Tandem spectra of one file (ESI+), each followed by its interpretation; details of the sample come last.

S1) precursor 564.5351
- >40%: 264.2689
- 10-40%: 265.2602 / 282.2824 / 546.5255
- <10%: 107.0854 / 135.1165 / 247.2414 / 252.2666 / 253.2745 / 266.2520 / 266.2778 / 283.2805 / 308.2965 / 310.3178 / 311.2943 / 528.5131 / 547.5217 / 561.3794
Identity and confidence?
Likely formula C36H69NO3 ([M+H]+, ion C36H70NO3+). (p = 0.98). Retention time: 599 s.
Peak assignments: 546.5255 = C36H68NO2+; 528.5131 = C36H66NO+; 311.2943 = C20H39O2+; 308.2965 = C20H38NO+; 264.2689 = C18H34N+; 247.2414 = C18H31+; 135.1165 = C10H15+; 107.0854 = C8H11+

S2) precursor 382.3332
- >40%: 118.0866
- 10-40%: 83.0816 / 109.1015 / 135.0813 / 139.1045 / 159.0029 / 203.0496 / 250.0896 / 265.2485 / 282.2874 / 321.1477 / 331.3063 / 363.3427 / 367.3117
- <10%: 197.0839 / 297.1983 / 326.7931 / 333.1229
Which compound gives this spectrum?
Composition C23H44NO3+; not identified further. Retention time: 433 s.

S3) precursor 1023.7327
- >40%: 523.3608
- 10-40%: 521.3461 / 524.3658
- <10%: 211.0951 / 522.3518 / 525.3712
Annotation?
Ion formula probably C56H104NaO14+. Some main peaks are unassigned, so the spectrum may be mixed. Retention time: 447 s.

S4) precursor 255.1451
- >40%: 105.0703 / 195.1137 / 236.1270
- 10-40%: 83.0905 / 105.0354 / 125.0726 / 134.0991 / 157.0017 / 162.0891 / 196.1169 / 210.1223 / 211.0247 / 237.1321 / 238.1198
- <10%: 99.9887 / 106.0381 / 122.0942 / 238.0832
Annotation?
Likely formula C11H18N4O3 ([M+H]+, ion C11H19N4O3+). This scan alone may not settle the call. (p = 0.70). Retention time: 152 s.
Peak assignments: 238.1198 = C11H16N3O3+; 236.1270 = C11H16N4O2+•; 195.1137 = C10H15N2O2+; 105.0703 = C8H9+

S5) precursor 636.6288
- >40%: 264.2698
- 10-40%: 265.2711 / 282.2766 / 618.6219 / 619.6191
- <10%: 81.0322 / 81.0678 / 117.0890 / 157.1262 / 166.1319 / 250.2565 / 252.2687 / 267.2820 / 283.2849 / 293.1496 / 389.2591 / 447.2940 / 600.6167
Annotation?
Likely formula C41H81NO3 ([M+H]+, ion C41H82NO3+). This scan alone may not settle the call. (p = 0.86). Retention time: 585 s.
Peak assignments: 618.6219 = C41H80NO2+; 264.2698 = C18H34N+; 252.2687 = C17H34N+

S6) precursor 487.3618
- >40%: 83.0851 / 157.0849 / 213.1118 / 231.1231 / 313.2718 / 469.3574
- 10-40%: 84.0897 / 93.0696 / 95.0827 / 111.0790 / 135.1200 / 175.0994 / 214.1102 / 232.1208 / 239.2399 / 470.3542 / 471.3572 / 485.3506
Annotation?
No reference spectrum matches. No formula scored well. By mass alone: 93.0696 C7H9+, 83.0851 C6H11+. Retention time: 438 s.

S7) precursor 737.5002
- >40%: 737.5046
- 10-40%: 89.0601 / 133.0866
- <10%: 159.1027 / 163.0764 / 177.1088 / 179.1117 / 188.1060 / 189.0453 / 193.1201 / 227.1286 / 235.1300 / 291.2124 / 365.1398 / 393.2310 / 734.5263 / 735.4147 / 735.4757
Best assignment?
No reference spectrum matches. No formula scored well. By mass alone: 133.0866 C6H13O3+, 89.0601 C4H9O2+. Retention time: 336 s.

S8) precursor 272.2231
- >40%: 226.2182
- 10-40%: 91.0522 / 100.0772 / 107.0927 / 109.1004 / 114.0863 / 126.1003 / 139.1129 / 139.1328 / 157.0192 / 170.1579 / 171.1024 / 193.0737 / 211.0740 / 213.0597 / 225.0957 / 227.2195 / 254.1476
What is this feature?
Ion formula probably C15H30NO3+. Some main peaks are unassigned, so the spectrum may be mixed. Retention time: 206 s.

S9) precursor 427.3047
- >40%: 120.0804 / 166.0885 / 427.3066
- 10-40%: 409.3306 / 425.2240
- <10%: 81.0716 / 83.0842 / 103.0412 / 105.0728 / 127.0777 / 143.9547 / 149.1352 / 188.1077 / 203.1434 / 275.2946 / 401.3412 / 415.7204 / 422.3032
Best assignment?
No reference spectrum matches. No formula scored well. By mass alone: 120.0804 C8H10N+. Retention time: 412 s.

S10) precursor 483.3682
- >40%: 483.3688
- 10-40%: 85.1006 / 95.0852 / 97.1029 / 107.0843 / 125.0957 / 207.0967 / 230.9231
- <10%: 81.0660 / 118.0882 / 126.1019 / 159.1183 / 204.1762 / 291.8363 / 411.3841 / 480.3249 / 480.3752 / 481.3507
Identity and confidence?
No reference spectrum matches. No formula scored well. By mass alone: 95.0852 C7H11+, 85.1006 C6H13+. Retention time: 452 s.

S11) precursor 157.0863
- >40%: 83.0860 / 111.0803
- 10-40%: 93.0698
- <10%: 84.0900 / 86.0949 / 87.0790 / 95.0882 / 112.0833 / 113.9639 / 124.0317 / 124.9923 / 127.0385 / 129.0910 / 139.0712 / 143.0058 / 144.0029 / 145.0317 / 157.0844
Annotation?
Composition C8H13O3+; not identified further. This scan alone may not settle the call. (p = 0.96). Retention time: 174 s.
Peak assignments: 157.0844 = C8H13O3+ precursor; 129.0910 = C7H13O2+; 127.0385 = C6H7O3+; 111.0803 = C7H11O+; 93.0698 = C7H9+; 83.0860 = C6H11+

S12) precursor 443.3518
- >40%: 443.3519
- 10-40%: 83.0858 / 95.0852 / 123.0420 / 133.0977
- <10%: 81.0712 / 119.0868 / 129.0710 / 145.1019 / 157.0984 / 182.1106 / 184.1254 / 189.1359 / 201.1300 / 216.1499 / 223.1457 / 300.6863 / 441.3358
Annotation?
Ion formula probably C29H47O3+. This scan alone may not settle the call. Retention time: 401 s.

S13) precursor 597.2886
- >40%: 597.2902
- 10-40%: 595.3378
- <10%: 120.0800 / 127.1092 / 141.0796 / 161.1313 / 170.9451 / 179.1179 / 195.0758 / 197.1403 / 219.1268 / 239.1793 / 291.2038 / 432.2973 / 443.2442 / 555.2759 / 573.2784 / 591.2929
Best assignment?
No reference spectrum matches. No formula scored well. Losses from the precursor: C2H2O to 555.2759. Retention time: 250 s.

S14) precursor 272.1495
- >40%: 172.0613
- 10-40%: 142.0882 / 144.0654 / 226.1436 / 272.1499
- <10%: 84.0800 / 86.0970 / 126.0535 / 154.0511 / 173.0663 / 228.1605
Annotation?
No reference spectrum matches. Tentative formulas, best first: C13H22NO5+ (51% of fragment height). If right, neutral C13H21NO5, [M+H]+. Assuming C13H22NO5+: assigned ions: 226.1436 C12H20NO3+, 172.0613 C7H10NO4+, 144.0654 C6H10NO3+, 86.0970 C5H12N+. Losses from the precursor: CH2O2 to 226.1436. Retention time: 161 s.

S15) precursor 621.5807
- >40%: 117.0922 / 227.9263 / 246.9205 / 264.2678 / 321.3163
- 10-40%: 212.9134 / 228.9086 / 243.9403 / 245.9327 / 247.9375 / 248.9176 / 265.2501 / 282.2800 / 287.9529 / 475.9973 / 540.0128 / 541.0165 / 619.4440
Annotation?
Likely inorganic or metal-containing ion. (p = 0.65). Retention time: 595 s.

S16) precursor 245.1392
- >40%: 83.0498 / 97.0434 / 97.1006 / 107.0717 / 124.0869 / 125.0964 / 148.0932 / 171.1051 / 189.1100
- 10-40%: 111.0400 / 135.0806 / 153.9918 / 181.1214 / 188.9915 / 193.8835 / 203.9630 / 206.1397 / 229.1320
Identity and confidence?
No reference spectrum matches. No formula scored well. By mass alone: 125.0964 C8H13O+, 124.0869 C6H10N3+, 97.1006 C7H13+, 83.0498 C5H7O+. Retention time: 446 s.

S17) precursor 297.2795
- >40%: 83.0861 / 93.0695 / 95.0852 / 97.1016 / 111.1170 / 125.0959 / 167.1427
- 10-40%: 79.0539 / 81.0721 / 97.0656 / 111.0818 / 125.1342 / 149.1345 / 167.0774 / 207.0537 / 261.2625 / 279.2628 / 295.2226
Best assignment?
Composition C19H37O2+; not identified further. Retention time: 379 s.

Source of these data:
Species: Homo sapiens
MS platform: maXis
Preparation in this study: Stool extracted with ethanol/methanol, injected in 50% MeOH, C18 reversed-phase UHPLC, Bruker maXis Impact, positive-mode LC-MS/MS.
Material: stool
Recent antibiotic use: <1 month
Extract: ethanol extraction
Title: CMI - UVA Fecal Metabolomics 10.11.2018
Accession: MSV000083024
